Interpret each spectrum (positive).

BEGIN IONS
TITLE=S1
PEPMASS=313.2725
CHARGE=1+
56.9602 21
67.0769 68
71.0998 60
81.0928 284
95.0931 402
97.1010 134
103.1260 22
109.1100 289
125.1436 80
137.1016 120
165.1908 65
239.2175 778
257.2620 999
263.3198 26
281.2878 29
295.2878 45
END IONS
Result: Ion formula probably C19H37O3+. A better scan would help confirm this. Much of the strong signal is not assigned to this ion. Observed at 23.2 min.

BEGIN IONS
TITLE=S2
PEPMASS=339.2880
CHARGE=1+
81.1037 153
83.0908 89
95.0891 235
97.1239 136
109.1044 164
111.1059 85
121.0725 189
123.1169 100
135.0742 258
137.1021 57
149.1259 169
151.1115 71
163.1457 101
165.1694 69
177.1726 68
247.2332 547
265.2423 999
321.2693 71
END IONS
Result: Composition C21H39O3+; not identified further. A better scan would help confirm this. Much of the strong signal is not assigned to this ion. Observed at 23.2 min.

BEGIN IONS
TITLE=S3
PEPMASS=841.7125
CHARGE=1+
184.0391 999 C11H6NO2+
717.6766 50
780.6201 36
781.6709 177
782.6660 91
823.7376 330
END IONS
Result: Probably SM 44:2;O2, C49H97N2O6P, as [M+H]+. A better scan would help confirm this. Estimated probability 0.76. Observed at 23.9 min.

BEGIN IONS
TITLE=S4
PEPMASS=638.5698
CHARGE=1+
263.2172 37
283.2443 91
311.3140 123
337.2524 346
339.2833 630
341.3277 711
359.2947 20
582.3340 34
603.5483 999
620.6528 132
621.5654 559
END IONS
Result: Ion formula probably C39H76NO5+. Much of the strong signal is not assigned to this ion. Observed at 23.3 min.

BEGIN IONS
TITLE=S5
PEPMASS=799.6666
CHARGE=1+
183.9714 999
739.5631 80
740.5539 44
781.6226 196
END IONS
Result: Ion formula probably C46H92N2O6P+. A better scan would help confirm this. Much of the strong signal is not assigned to this ion. Observed at 22.9 min.

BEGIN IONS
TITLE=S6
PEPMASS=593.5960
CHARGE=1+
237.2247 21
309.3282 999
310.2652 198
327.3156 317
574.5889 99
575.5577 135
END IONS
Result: Composition C38H77N2O2+; not identified further. A better scan would help confirm this. Observed at 23.9 min.

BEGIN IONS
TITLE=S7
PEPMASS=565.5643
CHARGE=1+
281.2950 265 C18H37N2+
282.2789 988 C18H36NO+
299.3055 449 C18H39N2O+
309.3263 261 C20H41N2+
310.3100 999 C20H40NO+
327.3365 444 C20H43N2O+
565.5663 43 C36H73N2O2+ precursor
END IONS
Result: [M+H]+ of C36H72N2O2; probably N-[2-(hexadecanoylamino)ethyl]octadecanamide, CCCCCCCCCCCCCCCCCC(=O)NCCNC(=O)CCCCCCCCCCCCCCC or a near isomer. Estimated probability 0.73. Observed at 22.7 min.
Chance of each structure for C36H72N2O2 [M+H]+: 0.73 N-[2-(hexadecanoylamino)ethyl]octadecanamide, CCCCCCCCCCCCCCCCCC(=O)NCCNC(=O)CCCCCCCCCCCCCCC; 0.27 something else

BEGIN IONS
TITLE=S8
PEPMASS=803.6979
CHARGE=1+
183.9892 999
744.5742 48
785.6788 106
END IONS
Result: Composition C46H96N2O6P+; not identified further. A better scan would help confirm this. Observed at 23.9 min.

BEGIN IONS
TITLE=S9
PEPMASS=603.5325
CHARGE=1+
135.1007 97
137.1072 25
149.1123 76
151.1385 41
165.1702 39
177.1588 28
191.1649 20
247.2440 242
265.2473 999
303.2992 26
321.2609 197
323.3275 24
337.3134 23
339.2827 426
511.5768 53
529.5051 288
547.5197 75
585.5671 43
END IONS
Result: Composition C39H71O4+; not identified further. Much of the strong signal is not assigned to this ion. Observed at 23.2 min.

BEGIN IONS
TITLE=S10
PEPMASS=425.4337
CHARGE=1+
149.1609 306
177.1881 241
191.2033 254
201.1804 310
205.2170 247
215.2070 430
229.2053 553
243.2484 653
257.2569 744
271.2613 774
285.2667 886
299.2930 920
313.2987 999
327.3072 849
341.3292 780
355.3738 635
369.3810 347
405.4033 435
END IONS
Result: Ion formula probably C28H57O2+. Much of the strong signal is not assigned to this ion. Observed at 24.1 min.

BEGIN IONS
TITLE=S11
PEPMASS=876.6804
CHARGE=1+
184.0001 999 C3H7NO6P+
311.2371 22
526.2796 183
542.3307 56
590.5430 58
601.3336 60
750.6481 29
751.5089 24
795.6971 62
796.6078 59
816.6016 144 C49H85O7P+•
817.5836 53
825.6064 50
826.6528 22
857.7672 26
858.6185 25
END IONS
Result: Probably PC O-44:6, C52H94NO7P, as [M+H]+. A better scan would help confirm this. Estimated probability 0.77. Observed at 23.6 min.

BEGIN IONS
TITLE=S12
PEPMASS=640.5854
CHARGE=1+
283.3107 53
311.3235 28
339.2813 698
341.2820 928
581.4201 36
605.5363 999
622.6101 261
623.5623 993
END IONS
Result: Ion formula probably C39H78NO5+. Observed at 24.1 min.

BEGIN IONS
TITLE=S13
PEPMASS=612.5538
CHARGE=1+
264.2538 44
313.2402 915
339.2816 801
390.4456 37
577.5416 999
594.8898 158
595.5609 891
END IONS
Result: Ion formula probably C37H74NO5+. A better scan would help confirm this. Observed at 23.1 min.

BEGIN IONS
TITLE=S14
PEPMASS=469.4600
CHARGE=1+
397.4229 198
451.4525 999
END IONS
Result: Composition C30H61O3+; not identified further. Observed at 23.0 min.

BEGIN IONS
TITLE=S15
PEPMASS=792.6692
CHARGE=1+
264.2590 500
600.6046 43 C41H78NO+ (loss of C7H12O6)
612.6027 999
613.2738 20
614.6022 143
630.6066 277 C46H78+•
667.6349 63
668.6578 35
END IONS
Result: Tentatively the lipid HexCer 42:2;O2 (C48H91NO8, [M+H-H2O]+). Estimated probability 0.59. Observed at 23.4 min.

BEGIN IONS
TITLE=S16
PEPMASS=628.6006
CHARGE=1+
262.2489 342
264.2285 303
280.2121 33
282.2358 29
341.3109 27
342.2891 28
383.3093 47
411.3240 55
439.3849 25
467.4833 47 C31H63O2+ (loss of C11H15N)
598.5718 140
610.5697 999 C42H74O2+•
611.3808 26
END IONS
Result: Probably Cer 42:3;O2, C42H79NO3, as [M+H-H2O]+. A better scan would help confirm this. Estimated probability 0.76. Observed at 23.5 min.

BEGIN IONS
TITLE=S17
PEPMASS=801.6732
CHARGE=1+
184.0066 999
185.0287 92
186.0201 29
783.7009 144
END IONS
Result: Tentatively the lipid SM 41:2;O2 (C46H91N2O6P, [M+H]+). The selected precursor is its M+2 isotope peak. Estimated probability 0.64. Observed at 22.8 min.

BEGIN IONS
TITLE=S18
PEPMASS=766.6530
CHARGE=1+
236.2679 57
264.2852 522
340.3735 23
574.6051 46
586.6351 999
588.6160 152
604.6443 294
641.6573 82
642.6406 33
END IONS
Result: Composition C46H88NO7+; not identified further. A better scan would help confirm this. Observed at 23.4 min.

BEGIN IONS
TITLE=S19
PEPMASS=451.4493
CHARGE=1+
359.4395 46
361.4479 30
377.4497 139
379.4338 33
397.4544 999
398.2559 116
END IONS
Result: Composition C30H59O2+; not identified further. This ion alone may not settle the call. Much of the strong signal is not assigned to this ion. Observed at 22.9 min.

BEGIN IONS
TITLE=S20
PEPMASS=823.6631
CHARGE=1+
146.9817 158 C2H5NaO4P+
600.6075 30
618.6185 25
640.6003 999
641.6035 390
764.5928 383 C43H84NNaO6P+ (loss of C3H9N)
765.5958 165
823.6670 27 C46H93N2NaO6P+ precursor
END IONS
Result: C46H93N2NaO6P+; most likely C46H93N2O6P as [M+Na]+. No structure assigned. Estimated probability 0.89. Observed at 23.6 min.

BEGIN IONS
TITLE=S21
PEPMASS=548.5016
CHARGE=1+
107.0488 999 C7H7O+
121.0646 33
149.0595 617 C9H9O2+
163.1115 128 C11H15O+
167.0702 64 C9H11O3+
180.9930 20
205.1214 30
219.1723 35
264.2703 31
286.7398 20
353.1398 21
530.5297 29
END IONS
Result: [M+NH4]+ of C35H62O3; probably Irganox 1076, CCCCCCCCCCCCCCCCCCOC(=O)CCc1cc(C(C)(C)C)c(O)c(C(C)(C)C)c1 or a near isomer. Class: Fatty Acyls. Estimated probability 0.81. Observed at 23.2 min.
Chance of each structure for C35H62O3 [M+NH4]+: 0.81 Irganox 1076, CCCCCCCCCCCCCCCCCCOC(=O)CCc1cc(C(C)(C)C)c(O)c(C(C)(C)C)c1; 0.19 something else

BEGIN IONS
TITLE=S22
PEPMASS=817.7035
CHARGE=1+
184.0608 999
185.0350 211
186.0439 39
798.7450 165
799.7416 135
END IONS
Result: Ion formula probably C47H96N2O6P+. The selected precursor is its M+2 isotope peak. Observed at 24.0 min.

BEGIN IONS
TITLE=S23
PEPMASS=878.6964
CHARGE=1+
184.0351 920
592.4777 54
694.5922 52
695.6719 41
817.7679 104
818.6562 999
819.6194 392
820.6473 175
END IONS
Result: Ion formula probably C52H97NO7P+. A better scan would help confirm this. Observed at 23.8 min.

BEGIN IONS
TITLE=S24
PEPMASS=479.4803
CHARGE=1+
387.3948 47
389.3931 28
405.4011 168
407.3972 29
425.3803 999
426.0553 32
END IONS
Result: Ion formula probably C32H63O2+. This ion alone may not settle the call. Much of the strong signal is not assigned to this ion. Observed at 24.1 min.

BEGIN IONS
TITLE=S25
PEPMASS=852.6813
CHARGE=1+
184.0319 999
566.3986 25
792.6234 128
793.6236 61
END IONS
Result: Ion formula probably C50H95NO7P+. A better scan would help confirm this. Observed at 23.8 min.

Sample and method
Organism or sample type: Homo sapiens
Method: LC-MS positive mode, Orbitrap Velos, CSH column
Material: plasma
Extract: modified Folch chloroform/methanol
Data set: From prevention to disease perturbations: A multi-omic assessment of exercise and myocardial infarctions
